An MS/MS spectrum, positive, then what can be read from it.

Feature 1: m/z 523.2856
• 70.0647 | 3
• 72.0804 | 3
• 86.0961 | 3
• 120.0803 | 3
• 136.0754 | 4 = C8H10NO+
• 165.0268 | 3
• 197.0896 | 2
• 213.1229 | 2
• 219.0740 | 11 = C9H12N2NaO3+
• 236.1005 | 6 = C9H15N3NaO3+
• 294.1064 | 6 = C11H17N3NaO5+
• 307.1744 | 11
• 310.1739 | 7 = C13H25N3NaO4+
• 353.1801 | 3
• 407.1902 | 3
• 410.2019 | 100 = C16H29N5NaO6+
• 523.2851 | 69 = C22H40N6NaO7+ precursor
Best ion formula, uncertain: C22H40N6NaO7+. RT 233 s.

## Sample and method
Sample origin: Burkholderia
MS platform: Orbitrap ID-X
Method: Orbitrap ID-X LC-MS/MS
Genotype: empty vector control
Extract: XAD resin
Data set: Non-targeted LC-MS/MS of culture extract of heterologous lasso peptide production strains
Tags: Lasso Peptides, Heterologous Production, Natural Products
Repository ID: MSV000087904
